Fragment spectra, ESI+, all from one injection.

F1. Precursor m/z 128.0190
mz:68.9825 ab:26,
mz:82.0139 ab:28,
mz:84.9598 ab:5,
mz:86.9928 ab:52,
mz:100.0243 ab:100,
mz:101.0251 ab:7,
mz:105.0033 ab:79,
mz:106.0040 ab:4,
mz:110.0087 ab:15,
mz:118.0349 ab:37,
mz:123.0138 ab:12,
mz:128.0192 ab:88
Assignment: Probably not a sample metabolite as such: magnesium adduct ion, MgC3H6NO3+. Confidence 0.73. It comes off at 13 s.

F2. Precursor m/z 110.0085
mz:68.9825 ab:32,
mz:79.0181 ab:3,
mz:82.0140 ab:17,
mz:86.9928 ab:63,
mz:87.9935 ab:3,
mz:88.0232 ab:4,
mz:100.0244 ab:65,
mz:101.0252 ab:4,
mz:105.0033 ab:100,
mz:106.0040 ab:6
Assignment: Probably not a sample metabolite as such: magnesium adduct ion, MgC3H4NO2+. Confidence 0.96. It comes off at 14 s.

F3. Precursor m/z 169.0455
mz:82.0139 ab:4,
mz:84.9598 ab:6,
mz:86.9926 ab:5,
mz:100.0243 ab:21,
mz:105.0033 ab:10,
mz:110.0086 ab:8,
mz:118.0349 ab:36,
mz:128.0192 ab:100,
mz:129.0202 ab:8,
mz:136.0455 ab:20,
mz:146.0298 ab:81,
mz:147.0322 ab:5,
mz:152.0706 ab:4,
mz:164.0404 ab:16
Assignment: Probably not a sample metabolite as such: magnesium adduct ion, MgC5H9N2O3+. A better scan would help confirm this. Confidence 0.91. It comes off at 14 s.

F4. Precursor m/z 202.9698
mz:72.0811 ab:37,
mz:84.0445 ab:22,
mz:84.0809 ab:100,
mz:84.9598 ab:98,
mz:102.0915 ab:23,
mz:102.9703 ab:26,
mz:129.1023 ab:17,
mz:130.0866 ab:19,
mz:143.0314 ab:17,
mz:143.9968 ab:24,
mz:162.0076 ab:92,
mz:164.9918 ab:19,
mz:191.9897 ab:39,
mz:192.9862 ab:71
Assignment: Unassigned. It comes off at 14 s.

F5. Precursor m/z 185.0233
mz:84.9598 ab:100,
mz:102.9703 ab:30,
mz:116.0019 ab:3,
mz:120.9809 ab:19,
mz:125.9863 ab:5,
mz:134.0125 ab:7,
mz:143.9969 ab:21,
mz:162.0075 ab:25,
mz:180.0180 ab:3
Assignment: Probably not a sample metabolite as such: calcium adduct ion, CaC5H9N2O3+. Confidence 0.93. It comes off at 14 s.

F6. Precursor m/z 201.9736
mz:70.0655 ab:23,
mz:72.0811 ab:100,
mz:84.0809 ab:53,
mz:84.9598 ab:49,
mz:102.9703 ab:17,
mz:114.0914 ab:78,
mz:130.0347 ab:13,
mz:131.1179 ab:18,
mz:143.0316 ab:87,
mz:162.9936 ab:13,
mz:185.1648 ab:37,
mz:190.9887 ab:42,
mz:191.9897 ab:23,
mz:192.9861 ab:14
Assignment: Unknown. It comes off at 14 s.

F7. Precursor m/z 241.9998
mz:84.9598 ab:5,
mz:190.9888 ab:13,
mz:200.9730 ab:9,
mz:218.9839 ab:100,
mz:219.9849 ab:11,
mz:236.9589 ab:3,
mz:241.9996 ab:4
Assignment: Reads as inorganic or metal-containing ion. Confidence 0.80. It comes off at 15 s.

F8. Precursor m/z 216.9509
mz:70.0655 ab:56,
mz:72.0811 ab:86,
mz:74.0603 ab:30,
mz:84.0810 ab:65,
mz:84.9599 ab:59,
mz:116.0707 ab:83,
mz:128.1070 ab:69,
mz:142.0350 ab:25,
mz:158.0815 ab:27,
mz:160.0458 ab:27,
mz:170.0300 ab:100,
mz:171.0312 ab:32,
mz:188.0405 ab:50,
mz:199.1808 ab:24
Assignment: Reads as inorganic or metal-containing ion. A better scan would help confirm this. Confidence 0.78. It comes off at 15 s.

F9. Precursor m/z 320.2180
mz:70.0656 ab:21 [C4H8N+],
mz:72.0811 ab:31 [C4H10N+],
mz:84.0810 ab:49 [C5H10N+],
mz:100.0758 ab:100 [C5H10NO+],
mz:144.1021 ab:16 [C7H14NO2+ (C7H16N2O3 lost)],
mz:150.0914 ab:16 [C9H12NO+ (C5H18N2O4 lost)],
mz:168.1022 ab:13 [C9H14NO2+ (C5H16N2O3 lost)],
mz:171.1494 ab:63 [C9H19N2O+ (C5H11NO4 lost)],
mz:186.1127 ab:56 [C9H16NO3+ (C5H14N2O2 lost)],
mz:204.1233 ab:56 [C9H18NO4+ (C5H12N2O lost)],
mz:232.1183 ab:13 [C10H18NO5+ (C4H12N2 lost)],
mz:267.1342 ab:16,
mz:284.1966 ab:16 [C14H26N3O3+ (2 H2O lost)],
mz:320.2182 ab:67 [precursor]
Assignment: Likely formula C14H29N3O5 ([M+H]+, ion C14H30N3O5+). Confidence 0.85. It comes off at 16 s.

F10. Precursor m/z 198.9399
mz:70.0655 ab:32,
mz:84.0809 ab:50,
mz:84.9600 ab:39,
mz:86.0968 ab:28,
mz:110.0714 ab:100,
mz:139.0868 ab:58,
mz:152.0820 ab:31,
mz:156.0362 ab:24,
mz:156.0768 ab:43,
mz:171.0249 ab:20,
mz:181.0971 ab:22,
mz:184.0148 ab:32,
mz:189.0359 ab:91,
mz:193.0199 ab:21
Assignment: Not annotated. It comes off at 16 s.

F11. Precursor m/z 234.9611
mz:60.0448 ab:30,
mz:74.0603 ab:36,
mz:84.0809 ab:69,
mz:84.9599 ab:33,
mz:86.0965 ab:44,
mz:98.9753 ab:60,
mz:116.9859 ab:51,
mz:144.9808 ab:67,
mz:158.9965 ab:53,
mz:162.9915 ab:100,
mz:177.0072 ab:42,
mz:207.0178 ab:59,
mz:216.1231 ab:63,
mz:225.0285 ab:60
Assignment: Reads as inorganic or metal-containing ion. A better scan would help confirm this. Confidence 0.78. It comes off at 16 s.

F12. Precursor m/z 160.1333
mz:55.0547 ab:10 [C4H7+ (C4H11NO2 lost)],
mz:60.0812 ab:28 [C3H10N+ (C5H8O2 lost)],
mz:70.0654 ab:5 [C4H8N+ (C4H10O2 lost)],
mz:72.0811 ab:6 [C4H10N+ (C4H8O2 lost)],
mz:83.0493 ab:7 [C5H7O+ (C3H11NO lost)],
mz:101.0597 ab:42 [C5H9O2+ (C3H9N lost)],
mz:117.0290 ab:5,
mz:119.0189 ab:7,
mz:126.0341 ab:4,
mz:139.0420 ab:16,
mz:148.0474 ab:40,
mz:149.0463 ab:8,
mz:157.0529 ab:4,
mz:160.1333 ab:100 [precursor]
Assignment: Ion formula C8H18NO2+; adduct and structure open. A better scan would help confirm this. Confidence 0.98. It comes off at 17 s.

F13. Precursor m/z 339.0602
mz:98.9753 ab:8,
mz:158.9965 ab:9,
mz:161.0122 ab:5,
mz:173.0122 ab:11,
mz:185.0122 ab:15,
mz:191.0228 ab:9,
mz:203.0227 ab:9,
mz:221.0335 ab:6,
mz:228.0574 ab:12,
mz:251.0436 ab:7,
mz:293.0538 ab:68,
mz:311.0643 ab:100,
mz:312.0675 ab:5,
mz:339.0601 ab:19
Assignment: Reads as metal adduct ion. Confidence 0.72. It comes off at 18 s.

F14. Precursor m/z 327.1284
mz:69.0338 ab:22 [C4H5O+],
mz:81.0337 ab:25 [C5H5O+],
mz:83.0493 ab:9 [C5H7O+],
mz:85.0285 ab:31 [C4H5O2+],
mz:97.0284 ab:13 [C5H5O2+],
mz:99.0440 ab:19 [C5H7O2+],
mz:109.0284 ab:29 [C6H5O2+],
mz:111.0441 ab:15 [C6H7O2+],
mz:115.0390 ab:10 [C5H7O3+],
mz:127.0390 ab:100 [C6H7O3+],
mz:129.0546 ab:28 [C6H9O3+ (C6H14O7 lost)],
mz:147.0652 ab:13 [C6H11O4+ (C6H12O6 lost)],
mz:165.0758 ab:7 [C6H13O5+ (C6H10O5 lost)],
mz:199.0601 ab:14 [C9H11O5+ (C3H12O5 lost)]
Assignment: Ion formula C12H23O10+; adduct and structure open. Class: Fatty Acyls. Confidence 1.00. It comes off at 21 s.
Possible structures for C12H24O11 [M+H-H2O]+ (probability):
0.28 maltitol, OCC(O)C(O)C(OC1OC(CO)C(O)C(O)C1O)C(O)CO
0.03 alpha-Galf-(1->2)-Gal-OH, OCC(O)C(O)C(O)C(CO)OC1OC(C(O)CO)C(O)C1O
0.69 not listed

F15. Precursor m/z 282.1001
mz:61.0111 ab:11 [C2H5S+],
mz:81.0336 ab:25 [C5H5O+],
mz:104.0529 ab:23 [C4H10NS+ (C6H10O6 lost)],
mz:131.0578 ab:12,
mz:133.0318 ab:52 [C5H9O2S+ (C5H11NO4 lost)],
mz:150.0587 ab:13 [C5H12NO2S+ (C5H8O4 lost)],
mz:150.0773 ab:20,
mz:182.0636 ab:23 [C9H12NOS+ (CH8O5 lost)],
mz:190.0712 ab:18 [C7H12NO5+ (C3H8OS lost)],
mz:200.0741 ab:32 [C9H14NO2S+ (CH6O4 lost)],
mz:218.0848 ab:26 [C9H16NO3S+ (CH2O2 + H2O lost)],
mz:246.0794 ab:100 [C10H16NO4S+ (2 H2O lost)],
mz:246.1330 ab:11,
mz:264.0901 ab:57 [C10H18NO5S+ (H2O lost)]
Assignment: Likely formula C10H19NO6S ([M+H]+, ion C10H20NO6S+). Confidence 0.84. It comes off at 22 s.
Possible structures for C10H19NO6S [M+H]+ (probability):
0.12 CSCCC(NCC(=O)C(O)C(O)CO)C(=O)O
0.88 not listed

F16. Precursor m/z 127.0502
mz:56.0500 ab:1 [C3H6N+ (C2HNO2 lost)],
mz:56.9653 ab:3,
mz:82.0288 ab:2 [C4H4NO+ (CH3NO lost)],
mz:84.0445 ab:9 [C4H6NO+ (HNCO lost)],
mz:84.9598 ab:22,
mz:100.0244 ab:2,
mz:102.9703 ab:6,
mz:105.0033 ab:2,
mz:109.0288 ab:1,
mz:109.0397 ab:7 [C5H5N2O+ (H2O lost)],
mz:110.0237 ab:26 [C5H4NO2+ (NH3 lost)],
mz:112.0632 ab:1,
mz:120.9808 ab:4,
mz:127.0502 ab:100 [precursor]
Assignment: [M+H]+ of C5H6N2O2, probably Thymine, Cc1cnc(O)nc1O. Class: Diazines. Confidence 0.87. It comes off at 23 s.
Possible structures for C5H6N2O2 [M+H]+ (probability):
0.87 Thymine, Cc1cnc(O)nc1O
0.13 not listed

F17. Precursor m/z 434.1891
mz:70.0654 ab:6 [C4H8N+],
mz:72.0811 ab:15 [C4H10N+],
mz:127.0866 ab:12 [C6H11N2O+],
mz:169.0973 ab:32 [C8H13N2O2+],
mz:201.0692 ab:19,
mz:235.0569 ab:4,
mz:240.1707 ab:4 [C12H22N3O2+ (C5H10N2O2S2 lost)],
mz:257.1968 ab:4 [C12H25N4O2+ (C5H7NO2S2 lost)],
mz:272.1424 ab:4 [C12H22N3O2S+ (C5H10N2O2S lost)],
mz:306.1296 ab:6 [C12H24N3O2S2+ (C5H8N2O2 lost)],
mz:323.1567 ab:12 [C12H27N4O2S2+ (C5H5NO2 lost)],
mz:392.1786 ab:5 [C15H30N5O3S2+ (C2H2O lost)],
mz:416.1787 ab:7 [C17H30N5O3S2+ (H2O lost)],
mz:434.1893 ab:100 [precursor]
Assignment: Likely formula C17H31N5O4S2 ([M+H]+, ion C17H32N5O4S2+). Confidence 0.87. It comes off at 24 s.

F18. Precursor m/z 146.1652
mz:58.0656 ab:5 [C3H8N+ (C4H12N2 lost)],
mz:60.0812 ab:4,
mz:72.0811 ab:100 [C4H10N+ (C3H10N2 lost)],
mz:75.0919 ab:7 [C3H11N2+ (C4H9N lost)],
mz:84.0809 ab:39,
mz:86.0601 ab:12,
mz:87.0442 ab:10,
mz:112.1121 ab:27,
mz:122.0192 ab:6,
mz:123.0134 ab:4,
mz:124.0149 ab:5,
mz:129.1387 ab:15 [C7H17N2+ (NH3 lost)],
mz:130.0863 ab:10,
mz:146.1651 ab:14 [precursor]
Assignment: [M+H]+ of C7H19N3, probably spermidine, NCCCCNCCCN. Class: Organonitrogen compounds. Confidence 0.89. It comes off at 24 s.
Possible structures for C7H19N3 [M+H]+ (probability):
0.89 spermidine, NCCCCNCCCN
0.11 not listed

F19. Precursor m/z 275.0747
mz:70.0654 ab:21 [C4H8N+],
mz:72.0810 ab:9 [C4H10N+],
mz:84.0809 ab:7 [C5H10N+ (C5H2N3NaO4 lost)],
mz:86.0965 ab:9,
mz:111.0441 ab:4,
mz:112.0757 ab:26 [C6H10NO+ (C4H2N3NaO3 lost)],
mz:130.0864 ab:4,
mz:138.0548 ab:6 [C7H8NO2+ (C3H4N3NaO2 lost)],
mz:140.0704 ab:6 [C7H10NO2+ (C3H2N3NaO2 lost)],
mz:143.0450 ab:4 [C5H7N2O3+ (C5H5N2NaO lost)],
mz:143.1178 ab:6,
mz:159.0278 ab:100 [C5H4N4NaO+ (C5H8O3 lost)],
mz:230.1389 ab:5,
mz:275.0746 ab:4 [precursor]
Assignment: [M+Na]+ of C10H12N4O4, probably Deoxyinosine, O=c1[nH]cnc2c1ncn2C1CC(O)C(CO)O1. Class: Purine nucleosides. Confidence 0.70. It comes off at 25 s.
Possible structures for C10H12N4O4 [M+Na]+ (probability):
0.70 Deoxyinosine, O=c1[nH]cnc2c1ncn2C1CC(O)C(CO)O1
0.30 not listed

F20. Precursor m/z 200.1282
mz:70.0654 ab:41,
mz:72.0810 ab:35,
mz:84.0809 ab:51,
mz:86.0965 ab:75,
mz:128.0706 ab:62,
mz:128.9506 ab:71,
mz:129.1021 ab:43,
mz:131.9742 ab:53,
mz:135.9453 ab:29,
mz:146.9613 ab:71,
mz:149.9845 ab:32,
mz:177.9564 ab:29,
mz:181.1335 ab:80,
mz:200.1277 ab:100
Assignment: Best ion formula, uncertain: C10H18NO3+. The call may need more than this one scan. Some main peaks are unassigned, so the spectrum may be mixed. It comes off at 25 s.

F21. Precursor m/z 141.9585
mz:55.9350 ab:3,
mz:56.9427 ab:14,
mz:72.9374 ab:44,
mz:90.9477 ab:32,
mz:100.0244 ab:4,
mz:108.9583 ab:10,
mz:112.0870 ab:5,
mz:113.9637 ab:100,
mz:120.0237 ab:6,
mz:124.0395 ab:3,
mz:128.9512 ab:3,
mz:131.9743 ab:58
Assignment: Reads as inorganic or metal-containing ion. Confidence 0.80. It comes off at 26 s.

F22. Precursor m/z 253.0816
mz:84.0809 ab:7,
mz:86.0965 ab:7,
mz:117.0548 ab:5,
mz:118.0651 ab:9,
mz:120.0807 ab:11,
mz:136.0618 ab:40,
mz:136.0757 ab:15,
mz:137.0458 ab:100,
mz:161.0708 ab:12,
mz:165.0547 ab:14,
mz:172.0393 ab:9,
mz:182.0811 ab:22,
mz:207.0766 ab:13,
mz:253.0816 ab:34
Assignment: Best ion formula, uncertain: C11H13N2O5+. It comes off at 27 s.

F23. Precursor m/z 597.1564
mz:81.0337 ab:12 [C5H5O+],
mz:97.0285 ab:48 [C5H5O2+],
mz:136.0618 ab:100 [C5H6N5+],
mz:152.0568 ab:65 [C5H6N5O+],
mz:250.0932 ab:6,
mz:268.1037 ab:23,
mz:330.0598 ab:9,
mz:348.0714 ab:6,
mz:462.1029 ab:16
Assignment: Tentatively Nc1ncnc2c1ncn2C1OC(COP(=O)(O)OC2C(CO)OC(n3cnc4c(N)ncnc43)C2O)C(O)C1O or a related isomer (C20H25N10O10P, [M+H]+). Class: Purine nucleotides. Confidence 0.52. It comes off at 27 s.
Possible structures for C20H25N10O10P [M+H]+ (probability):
0.32 Nc1ncnc2c1ncn2C1OC(COP(=O)(O)OC2C(CO)OC(n3cnc4c(N)ncnc43)C2O)C(O)C1O
0.10 Nc1ncnc2c1ncn2C1OC(COP(=O)(O)OC2C(O)C(CO)OC2n2cnc3c(N)ncnc32)C(O)C1O
0.04 Nc1ncnc2c1ncn2C1OC(COP(=O)(O)OCC2OC(n3cnc4c(N)ncnc43)C(O)C2O)C(O)C1O
0.04 COC1OC(n2cnc3c(N)ncnc32)C(O)C1OP(=O)(O)OCC1OC(n2cnc3c(N)ncnc32)C(O)C1O
0.50 not listed

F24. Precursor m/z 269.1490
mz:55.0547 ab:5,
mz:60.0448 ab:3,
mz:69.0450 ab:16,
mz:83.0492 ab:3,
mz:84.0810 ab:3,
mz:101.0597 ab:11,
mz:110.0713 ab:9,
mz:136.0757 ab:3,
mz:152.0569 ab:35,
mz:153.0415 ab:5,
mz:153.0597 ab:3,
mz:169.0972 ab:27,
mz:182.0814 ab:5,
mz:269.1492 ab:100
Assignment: Low-mass fragments fit 169.0972 C8H13N2O2+, 136.0757 C8H10NO+, 110.0713 C5H8N3+, 101.0597 C5H9O2+, 84.0810 C5H10N+, 83.0492 C5H7O+, 69.0450 C3H5N2+, 60.0448 C2H6NO+, 55.0547 C4H7+. Often a marker: 110.0713 (histidine immonium); isomers are possible. It comes off at 28 s.

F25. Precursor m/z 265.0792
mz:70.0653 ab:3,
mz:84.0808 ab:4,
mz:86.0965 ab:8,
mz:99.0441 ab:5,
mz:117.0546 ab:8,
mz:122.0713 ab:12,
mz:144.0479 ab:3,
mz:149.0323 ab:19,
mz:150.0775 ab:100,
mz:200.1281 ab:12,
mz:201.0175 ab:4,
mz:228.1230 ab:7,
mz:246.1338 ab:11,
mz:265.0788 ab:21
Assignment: Ion formula C10H14N2NaO5+; adduct and structure open. It comes off at 30 s.

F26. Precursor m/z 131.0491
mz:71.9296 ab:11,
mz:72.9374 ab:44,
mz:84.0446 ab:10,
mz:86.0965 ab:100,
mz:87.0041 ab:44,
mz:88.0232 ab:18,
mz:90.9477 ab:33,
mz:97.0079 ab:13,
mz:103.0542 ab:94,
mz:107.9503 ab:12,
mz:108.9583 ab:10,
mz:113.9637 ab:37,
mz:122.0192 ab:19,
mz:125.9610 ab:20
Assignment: Neutral losses: CO to 103.0542. Low-mass fragments fit 103.0542 C8H7+. It comes off at 30 s.

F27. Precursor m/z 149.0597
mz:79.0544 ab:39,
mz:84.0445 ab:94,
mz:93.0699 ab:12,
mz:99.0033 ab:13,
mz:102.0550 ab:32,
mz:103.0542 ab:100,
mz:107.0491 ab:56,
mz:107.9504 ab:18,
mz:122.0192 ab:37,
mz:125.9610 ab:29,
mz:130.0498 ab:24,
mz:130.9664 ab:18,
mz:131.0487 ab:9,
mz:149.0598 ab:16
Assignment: Likely formula C9H8O2 ([M+H]+, ion C9H9O2+). It comes off at 31 s.

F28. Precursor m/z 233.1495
mz:56.0499 ab:8 [C3H6N+ (C7H15NO4 lost)],
mz:58.0656 ab:3,
mz:74.0603 ab:100 [C3H8NO+ (C7H13NO3 lost)],
mz:84.0444 ab:4,
mz:86.0965 ab:32 [C5H12N+ (C5H9NO4 lost)],
mz:101.0709 ab:5 [C4H9N2O+ (C6H12O3 lost)],
mz:132.1018 ab:35 [C6H14NO2+ (C4H7NO2 lost)],
mz:169.1337 ab:3,
mz:187.1440 ab:28 [C9H19N2O2+ (CH2O2 lost)],
mz:215.1391 ab:6 [C10H19N2O3+ (H2O lost)],
mz:233.1495 ab:16 [precursor]
Assignment: Likely formula C10H20N2O4 ([M+H]+, ion C10H21N2O4+). Class: Carboxylic acids and derivatives. Confidence 0.99. It comes off at 31 s.
Possible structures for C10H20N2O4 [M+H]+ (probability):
0.30 Threonylleucine, CC(C)CC(NC(=O)C(N)C(C)O)C(=O)O
0.10 Thr-Ile, CCC(C)C(NC(=O)C(N)C(C)O)C(=O)O
0.60 not listed

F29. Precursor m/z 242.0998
mz:83.0605 ab:7,
mz:84.0445 ab:3 [C4H6NO+ (C5H11NaO4 lost)],
mz:84.0807 ab:3 [C5H10N+ (C4H7NaO5 lost)],
mz:86.0965 ab:6 [C5H12N+ (C4H5NaO5 lost)],
mz:99.0437 ab:4 [C5H7O2+ (C4H10NNaO3 lost)],
mz:112.0369 ab:8 [C3H7NNaO2+ (C6H10O3 lost)],
mz:117.0545 ab:6 [C5H9O3+ (C4H8NNaO2 lost)],
mz:127.0501 ab:19,
mz:132.1024 ab:3 [C6H14NO2+ (C3H3NaO3 lost)],
mz:141.1021 ab:7,
mz:153.0522 ab:7 [C6H10NaO3+ (C3H7NO2 lost)],
mz:197.1286 ab:3,
mz:224.0903 ab:12 [C9H15NNaO4+ (H2O lost)],
mz:242.0999 ab:100 [precursor]
Assignment: Ion formula C9H17NNaO5+; adduct and structure open. Confidence 0.90. It comes off at 31 s.

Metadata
Species: Rattus norvegicus
Instrument: maXis
Method: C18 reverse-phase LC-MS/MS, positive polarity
Material: feces
Data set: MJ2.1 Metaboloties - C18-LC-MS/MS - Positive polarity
Keywords: MJ2.1 metabolites
Accession: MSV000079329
